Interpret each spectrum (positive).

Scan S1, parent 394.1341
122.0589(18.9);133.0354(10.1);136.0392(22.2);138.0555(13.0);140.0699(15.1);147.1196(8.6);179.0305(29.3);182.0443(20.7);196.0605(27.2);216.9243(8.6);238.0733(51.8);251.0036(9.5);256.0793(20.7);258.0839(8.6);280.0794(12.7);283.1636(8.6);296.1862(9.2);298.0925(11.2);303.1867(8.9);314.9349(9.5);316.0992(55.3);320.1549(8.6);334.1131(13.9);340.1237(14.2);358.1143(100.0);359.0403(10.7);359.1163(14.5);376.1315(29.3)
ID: Ion formula probably C15H24NO11+. Confidence 0.79. Eluted at 48 s.
Candidates for C15H23NO11 [M+H]+, with the chance of each: CC(=O)NC(C(O)CC(=O)C(=O)O)C(O)C(O)C(COC(C)=O)OC(C)=O (0.19); CC(=O)NC1C(O)CC(O)(C(=O)O)OC1C(O)C(COC(C)=O)OC(C)=O (0.16); CC(=O)NC1C(O)CC(O)(C(=O)O)OC1C(OC(C)=O)C(O)COC(C)=O (0.09); not listed (0.56)
Peak assignments: m/z 358.1143 C15H20NO9+ (2 H2O lost); m/z 340.1237 C12H22NO10+ (C3H2O lost); m/z 334.1131 C13H20NO9+ (C2H4O2 lost); m/z 298.0925 C13H16NO7+ (C2H8O4 lost); m/z 258.0839 C7H16NO9+ (C8H8O2 lost); m/z 251.0036 C7H7O10+ (C8H17NO lost); m/z 196.0605 C9H10NO4+ (C6H14O7 lost); m/z 182.0443 C8H8NO4+; m/z 140.0699 C7H10NO2+; m/z 138.0555 C7H8NO2+; m/z 136.0392 C7H6NO2+; m/z 122.0589 C7H8NO+

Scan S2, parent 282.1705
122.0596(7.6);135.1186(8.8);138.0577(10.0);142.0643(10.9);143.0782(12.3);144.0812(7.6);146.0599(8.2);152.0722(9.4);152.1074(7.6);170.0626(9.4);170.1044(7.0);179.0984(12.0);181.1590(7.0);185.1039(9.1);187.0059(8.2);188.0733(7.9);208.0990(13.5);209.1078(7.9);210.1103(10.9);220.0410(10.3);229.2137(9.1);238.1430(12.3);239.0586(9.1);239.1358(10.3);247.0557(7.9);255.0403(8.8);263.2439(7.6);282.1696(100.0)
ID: Ion formula probably C15H24NO4+. Eluted at 137 s.

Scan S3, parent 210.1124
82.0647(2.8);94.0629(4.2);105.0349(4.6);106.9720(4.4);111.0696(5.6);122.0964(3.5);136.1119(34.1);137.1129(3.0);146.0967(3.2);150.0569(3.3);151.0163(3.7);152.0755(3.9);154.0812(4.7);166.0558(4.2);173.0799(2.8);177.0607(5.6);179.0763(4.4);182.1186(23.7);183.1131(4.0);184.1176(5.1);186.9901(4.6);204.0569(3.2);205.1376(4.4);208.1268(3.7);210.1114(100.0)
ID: Ion formula probably C11H16NO3+. Confidence 0.76. Eluted at 206 s.
Peak assignments: m/z 210.1114 C11H16NO3+ (precursor); m/z 182.1186 C10H16NO2+ (CO lost); m/z 146.0967 C10H12N+ (CH2O2 + H2O lost); m/z 136.1119 C9H14N+ (C2H2O3 lost); m/z 122.0964 C8H12N+ (C3H4O3 lost); m/z 105.0349 C7H5O+ (C4H11NO2 lost); m/z 82.0647 C5H8N+ (C6H8O3 lost)

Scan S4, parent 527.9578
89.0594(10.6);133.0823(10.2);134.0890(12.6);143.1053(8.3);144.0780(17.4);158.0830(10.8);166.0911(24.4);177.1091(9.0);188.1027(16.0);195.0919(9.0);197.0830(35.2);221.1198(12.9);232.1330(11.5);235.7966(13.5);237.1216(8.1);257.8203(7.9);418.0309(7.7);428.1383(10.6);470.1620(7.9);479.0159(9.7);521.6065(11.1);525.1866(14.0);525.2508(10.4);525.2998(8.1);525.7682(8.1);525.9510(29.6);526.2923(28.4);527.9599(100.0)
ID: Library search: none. No confident formula. Small ions: 89.0594 C4H9O2+. Often a marker: 89.0594 (polyethylene glycol unit); isomers are possible. Eluted at 221 s.

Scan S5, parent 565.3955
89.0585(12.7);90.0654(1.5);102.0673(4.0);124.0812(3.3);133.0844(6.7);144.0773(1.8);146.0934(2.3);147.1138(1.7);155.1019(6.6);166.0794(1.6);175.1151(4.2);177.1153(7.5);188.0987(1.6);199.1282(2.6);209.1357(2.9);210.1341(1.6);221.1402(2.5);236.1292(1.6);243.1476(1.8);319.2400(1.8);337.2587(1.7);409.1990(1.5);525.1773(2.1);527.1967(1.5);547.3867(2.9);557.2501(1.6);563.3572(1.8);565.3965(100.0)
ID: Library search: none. No confident formula. Precursor loses H2O to 547.3867. Small ions: 89.0585 C4H9O2+. Often a marker: 89.0585 (polyethylene glycol unit); isomers are possible. Eluted at 226 s.

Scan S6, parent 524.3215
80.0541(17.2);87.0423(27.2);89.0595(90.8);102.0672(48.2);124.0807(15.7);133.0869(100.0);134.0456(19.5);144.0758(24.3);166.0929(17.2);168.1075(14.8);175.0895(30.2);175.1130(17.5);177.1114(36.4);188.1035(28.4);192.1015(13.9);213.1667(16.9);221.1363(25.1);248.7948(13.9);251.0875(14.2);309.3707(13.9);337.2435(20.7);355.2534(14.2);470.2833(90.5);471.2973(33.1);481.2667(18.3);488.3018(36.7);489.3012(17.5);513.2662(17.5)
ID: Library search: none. No confident formula. Precursor loses 2 H2O to 488.3018. Small ions: 144.0758 C5H10N3O2+, 89.0595 C4H9O2+. Often a marker: 89.0595 (polyethylene glycol unit); isomers are possible. Eluted at 245 s.

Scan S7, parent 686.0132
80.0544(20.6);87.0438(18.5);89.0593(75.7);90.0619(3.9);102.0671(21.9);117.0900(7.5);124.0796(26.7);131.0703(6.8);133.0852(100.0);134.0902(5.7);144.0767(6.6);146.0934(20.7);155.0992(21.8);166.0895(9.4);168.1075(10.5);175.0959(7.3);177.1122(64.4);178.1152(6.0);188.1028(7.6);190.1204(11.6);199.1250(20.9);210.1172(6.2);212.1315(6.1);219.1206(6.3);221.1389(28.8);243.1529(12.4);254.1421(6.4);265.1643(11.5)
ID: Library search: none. No confident formula. Small ions: 89.0593 C4H9O2+, 87.0438 C4H7O2+. Often a marker: 89.0593 (polyethylene glycol unit); isomers are possible. Eluted at 257 s.

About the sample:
Sample origin: Homo sapiens
Instrument: impact
Method: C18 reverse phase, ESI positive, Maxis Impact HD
Material: feces
Time: day 6
Clinical group: healthy
Extract: ethanol-water (9:1)
Title: Malawi Legume Study
